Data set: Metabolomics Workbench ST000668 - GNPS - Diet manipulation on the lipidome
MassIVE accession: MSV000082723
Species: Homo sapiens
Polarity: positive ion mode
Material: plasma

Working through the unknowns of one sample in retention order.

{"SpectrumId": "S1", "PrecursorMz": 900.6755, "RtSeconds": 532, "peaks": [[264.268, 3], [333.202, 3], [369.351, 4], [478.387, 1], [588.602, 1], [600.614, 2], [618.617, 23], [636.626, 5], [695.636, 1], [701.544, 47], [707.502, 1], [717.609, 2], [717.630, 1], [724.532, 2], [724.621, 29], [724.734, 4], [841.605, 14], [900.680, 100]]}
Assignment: Tentative composition C52H96NNaO7P+. This scan alone may not settle the call.
Fragment ions: 900.680 C52H96NNaO7P+ precursor; 841.605 C49H87NaO7P+ loss of C3H9N; 724.532 C41H75NO7P+ loss of C11H21Na; 636.626 C41H82NO3+; 333.202 C18H30NaO4+; 264.268 C18H34N+

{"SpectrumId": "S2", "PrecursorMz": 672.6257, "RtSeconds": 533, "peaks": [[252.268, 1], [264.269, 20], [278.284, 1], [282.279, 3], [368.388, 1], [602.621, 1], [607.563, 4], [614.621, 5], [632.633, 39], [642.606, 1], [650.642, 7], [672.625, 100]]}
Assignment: Likely formula C42H83NO3 ([M+Na]+, ion C42H83NNaO3+). Likely class: Sphingolipids.
Fragment ions: 672.625 C42H83NNaO3+ precursor; 282.279 C18H36NO+; 264.269 C18H34N+

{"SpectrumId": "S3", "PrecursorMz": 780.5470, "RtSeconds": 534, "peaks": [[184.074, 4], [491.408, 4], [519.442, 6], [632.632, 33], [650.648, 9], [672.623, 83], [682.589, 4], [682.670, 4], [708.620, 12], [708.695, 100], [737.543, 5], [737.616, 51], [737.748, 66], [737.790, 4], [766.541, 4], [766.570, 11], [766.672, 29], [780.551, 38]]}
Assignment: Tentative composition C44H79NO8P+. This scan alone may not settle the call. Some main peaks are unassigned, so the spectrum may be mixed.

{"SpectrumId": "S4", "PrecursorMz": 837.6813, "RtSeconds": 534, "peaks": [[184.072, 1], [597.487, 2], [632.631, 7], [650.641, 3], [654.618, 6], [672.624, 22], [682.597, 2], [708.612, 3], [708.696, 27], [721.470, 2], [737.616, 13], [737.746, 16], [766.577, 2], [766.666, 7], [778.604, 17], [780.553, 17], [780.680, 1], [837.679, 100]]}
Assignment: Tentative composition C47H95N2NaO6P+.

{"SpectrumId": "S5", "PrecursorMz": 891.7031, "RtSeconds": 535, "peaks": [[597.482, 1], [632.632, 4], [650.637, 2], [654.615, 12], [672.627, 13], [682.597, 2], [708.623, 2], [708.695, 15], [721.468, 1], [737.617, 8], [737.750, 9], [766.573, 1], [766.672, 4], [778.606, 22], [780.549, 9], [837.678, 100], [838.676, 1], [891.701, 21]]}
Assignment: Tentative composition C55H96NaO7+.
Fragment ions: 891.701 C55H96NaO7+ precursor; 778.606 C48H83NaO6+•; 737.617 C52H81O2+ loss of C3H15NaO5

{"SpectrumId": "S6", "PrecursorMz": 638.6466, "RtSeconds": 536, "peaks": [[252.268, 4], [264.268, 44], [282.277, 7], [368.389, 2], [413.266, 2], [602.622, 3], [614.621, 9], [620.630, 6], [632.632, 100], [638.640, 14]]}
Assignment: The ion is C41H84NO3+. Some main peaks are unassigned, so the spectrum may be mixed.

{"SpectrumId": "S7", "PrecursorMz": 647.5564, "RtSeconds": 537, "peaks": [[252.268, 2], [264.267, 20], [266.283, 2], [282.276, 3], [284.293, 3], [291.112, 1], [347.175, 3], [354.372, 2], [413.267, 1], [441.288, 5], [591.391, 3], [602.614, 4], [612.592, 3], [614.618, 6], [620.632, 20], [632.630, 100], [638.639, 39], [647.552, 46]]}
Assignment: The ion is C39H76NaO5+. Another ion of the same compound would help confirm this.

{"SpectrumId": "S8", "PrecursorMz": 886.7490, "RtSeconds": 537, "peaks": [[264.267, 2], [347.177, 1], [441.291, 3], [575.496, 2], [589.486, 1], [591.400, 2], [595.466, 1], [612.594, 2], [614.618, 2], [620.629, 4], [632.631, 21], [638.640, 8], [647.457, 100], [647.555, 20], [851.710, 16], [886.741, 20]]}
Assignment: The ion is C55H100NO7+. This scan alone may not settle the call. Some main peaks are unassigned, so the spectrum may be mixed.

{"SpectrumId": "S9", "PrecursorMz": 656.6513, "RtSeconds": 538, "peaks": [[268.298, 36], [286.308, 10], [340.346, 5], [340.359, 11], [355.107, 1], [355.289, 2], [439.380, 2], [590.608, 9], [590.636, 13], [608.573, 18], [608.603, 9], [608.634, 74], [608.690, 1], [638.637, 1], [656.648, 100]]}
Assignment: Formula candidates: C41H86NO4+ 0.86. Top candidate: [M+H]+ of C41H85NO4. Under C41H86NO4+: main product ions: 608.634 C40H82NO2+, 340.359 C22H46NO+, 268.298 C18H38N+. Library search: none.

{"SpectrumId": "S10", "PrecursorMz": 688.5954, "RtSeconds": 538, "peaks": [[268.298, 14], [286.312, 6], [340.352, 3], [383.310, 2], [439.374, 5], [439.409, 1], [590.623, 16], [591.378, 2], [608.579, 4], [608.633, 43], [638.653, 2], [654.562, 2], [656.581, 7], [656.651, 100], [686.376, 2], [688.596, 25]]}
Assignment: Reads as inorganic or metal-containing ion.

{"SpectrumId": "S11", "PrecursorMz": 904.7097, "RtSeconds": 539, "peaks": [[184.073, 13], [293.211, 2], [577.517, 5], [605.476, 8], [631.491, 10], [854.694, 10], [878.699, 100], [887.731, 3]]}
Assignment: A weak lead: PC O-46:6, C54H98NO7P, [M+H]+. This scan alone may not settle the call.
Fragment ions: 878.699 C52H97NO7P+ loss of C2H2; 854.694 C50H97NO7P+ loss of C4H2; 577.517 C37H69O4+; 184.073 C5H15NO4P+

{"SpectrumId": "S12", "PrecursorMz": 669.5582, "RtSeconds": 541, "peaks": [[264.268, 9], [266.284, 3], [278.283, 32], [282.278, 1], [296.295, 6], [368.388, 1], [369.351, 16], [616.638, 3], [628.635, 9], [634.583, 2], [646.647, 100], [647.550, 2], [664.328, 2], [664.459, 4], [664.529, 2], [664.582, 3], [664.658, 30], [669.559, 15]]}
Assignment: Tentative composition C47H73O2+. This scan alone may not settle the call. Some main peaks are unassigned, so the spectrum may be mixed.

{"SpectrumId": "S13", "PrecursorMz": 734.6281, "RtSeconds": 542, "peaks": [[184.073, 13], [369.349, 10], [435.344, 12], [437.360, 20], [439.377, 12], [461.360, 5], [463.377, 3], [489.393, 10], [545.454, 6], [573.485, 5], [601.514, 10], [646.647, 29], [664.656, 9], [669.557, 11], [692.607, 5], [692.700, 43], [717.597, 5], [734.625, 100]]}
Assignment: Tentative composition C45H84NO6+.
Fragment ions: 734.625 C45H84NO6+ precursor; 717.597 C45H81O6+ loss of NH3; 646.647 C43H84NO2+ loss of C2O4; 601.514 C39H69O4+ loss of C6H15NO2; 573.485 C37H65O4+ loss of C8H19NO2; 545.454 C35H61O4+ loss of C10H23NO2; 489.393 C31H53O4+; 463.377 C29H51O4+; 461.360 C29H49O4+; 439.377 C27H51O4+; 437.360 C27H49O4+; 435.344 C27H47O4+; 369.349 C27H45+; 184.073 C9H12O4+•

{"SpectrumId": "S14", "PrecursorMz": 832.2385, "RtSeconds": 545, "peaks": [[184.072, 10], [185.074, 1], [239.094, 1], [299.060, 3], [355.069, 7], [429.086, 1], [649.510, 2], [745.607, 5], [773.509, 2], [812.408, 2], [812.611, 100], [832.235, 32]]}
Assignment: Reads as siloxane background ion. This scan alone may not settle the call.

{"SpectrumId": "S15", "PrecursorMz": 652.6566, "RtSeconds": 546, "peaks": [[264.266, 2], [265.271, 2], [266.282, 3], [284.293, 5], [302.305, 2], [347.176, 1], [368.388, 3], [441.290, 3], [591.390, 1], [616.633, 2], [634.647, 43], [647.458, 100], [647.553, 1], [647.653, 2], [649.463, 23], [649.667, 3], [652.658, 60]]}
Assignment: Tentative composition C42H86NO3+. Some main peaks are unassigned, so the spectrum may be mixed.

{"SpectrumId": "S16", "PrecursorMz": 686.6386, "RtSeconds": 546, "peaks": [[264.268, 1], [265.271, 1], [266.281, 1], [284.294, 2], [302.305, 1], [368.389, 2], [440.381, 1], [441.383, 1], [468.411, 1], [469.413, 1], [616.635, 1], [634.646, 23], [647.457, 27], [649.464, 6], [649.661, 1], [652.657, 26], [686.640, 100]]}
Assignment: The ion is C43H85NNaO3+. Another ion of the same compound would help confirm this.

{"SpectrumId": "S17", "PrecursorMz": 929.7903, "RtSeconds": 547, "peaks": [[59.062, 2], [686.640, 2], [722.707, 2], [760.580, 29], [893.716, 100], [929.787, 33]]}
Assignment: Tentative composition C57H105N2O7+. Another ion of the same compound would help confirm this. Some main peaks are unassigned, so the spectrum may be mixed.

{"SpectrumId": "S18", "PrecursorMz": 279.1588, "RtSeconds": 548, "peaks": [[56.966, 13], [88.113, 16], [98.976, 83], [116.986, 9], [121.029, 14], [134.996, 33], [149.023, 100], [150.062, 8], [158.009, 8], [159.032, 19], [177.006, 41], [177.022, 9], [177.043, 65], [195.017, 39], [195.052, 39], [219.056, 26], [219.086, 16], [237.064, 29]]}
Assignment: Likely formula C16H22O4 ([M+H]+, ion C16H23O4+). Some main peaks are unassigned, so the spectrum may be mixed.

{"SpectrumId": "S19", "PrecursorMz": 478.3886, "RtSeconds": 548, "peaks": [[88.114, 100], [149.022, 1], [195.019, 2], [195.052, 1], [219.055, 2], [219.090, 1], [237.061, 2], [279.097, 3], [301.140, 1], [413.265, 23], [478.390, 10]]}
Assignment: Tentative composition C29H52NO4+. This scan alone may not settle the call.

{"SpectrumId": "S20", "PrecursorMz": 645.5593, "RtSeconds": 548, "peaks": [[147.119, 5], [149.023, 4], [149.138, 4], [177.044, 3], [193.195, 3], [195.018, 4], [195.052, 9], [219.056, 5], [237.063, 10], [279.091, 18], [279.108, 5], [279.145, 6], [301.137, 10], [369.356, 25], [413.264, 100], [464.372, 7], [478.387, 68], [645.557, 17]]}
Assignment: The ion is C45H73O2+. This scan alone may not settle the call. Some main peaks are unassigned, so the spectrum may be mixed.

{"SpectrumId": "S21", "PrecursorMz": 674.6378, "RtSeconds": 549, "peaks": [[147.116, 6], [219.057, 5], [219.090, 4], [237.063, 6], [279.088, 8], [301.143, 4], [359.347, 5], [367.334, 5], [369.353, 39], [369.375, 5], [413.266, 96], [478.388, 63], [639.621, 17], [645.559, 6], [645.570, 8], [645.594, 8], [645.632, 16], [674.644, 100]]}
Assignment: Tentative composition C42H85NNaO3+. Another ion of the same compound would help confirm this. Some main peaks are unassigned, so the spectrum may be mixed.

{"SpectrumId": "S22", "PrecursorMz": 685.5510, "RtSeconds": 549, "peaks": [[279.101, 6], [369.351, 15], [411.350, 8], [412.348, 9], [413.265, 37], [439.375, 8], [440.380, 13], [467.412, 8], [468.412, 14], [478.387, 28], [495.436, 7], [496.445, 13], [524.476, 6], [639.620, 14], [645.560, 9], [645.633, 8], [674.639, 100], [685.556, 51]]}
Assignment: Tentative composition C45H74NaO3+. This scan alone may not settle the call. Some main peaks are unassigned, so the spectrum may be mixed.

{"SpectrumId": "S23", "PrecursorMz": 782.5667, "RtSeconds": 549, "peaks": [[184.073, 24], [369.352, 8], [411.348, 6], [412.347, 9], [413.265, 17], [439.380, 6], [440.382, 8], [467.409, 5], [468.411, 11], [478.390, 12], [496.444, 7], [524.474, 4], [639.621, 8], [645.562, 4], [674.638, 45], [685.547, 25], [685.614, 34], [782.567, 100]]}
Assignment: Tentative composition C44H81NO8P+.

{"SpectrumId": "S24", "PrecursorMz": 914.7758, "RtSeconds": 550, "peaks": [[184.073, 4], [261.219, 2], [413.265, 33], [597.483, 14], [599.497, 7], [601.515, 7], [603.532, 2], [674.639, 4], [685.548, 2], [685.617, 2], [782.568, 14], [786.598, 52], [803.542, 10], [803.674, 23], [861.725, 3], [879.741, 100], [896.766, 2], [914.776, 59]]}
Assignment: Tentative composition C57H104NO7+.
Fragment ions: 914.776 C57H104NO7+ precursor; 879.741 C57H99O6+ loss of H2O + NH3; 803.674 C50H91O7+ loss of C7H13N; 601.515 C39H69O4+; 597.483 C39H65O4+

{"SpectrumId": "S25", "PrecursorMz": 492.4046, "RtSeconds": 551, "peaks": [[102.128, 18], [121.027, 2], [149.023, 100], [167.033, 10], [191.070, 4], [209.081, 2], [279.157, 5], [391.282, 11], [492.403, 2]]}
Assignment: Tentative composition C30H54NO4+. This scan alone may not settle the call.
Fragment ions: 492.403 C30H54NO4+ precursor; 391.282 C24H39O4+ loss of C6H15N; 279.157 C16H23O4+; 167.033 C8H7O4+; 149.023 C8H5O3+; 102.128 C6H16N+
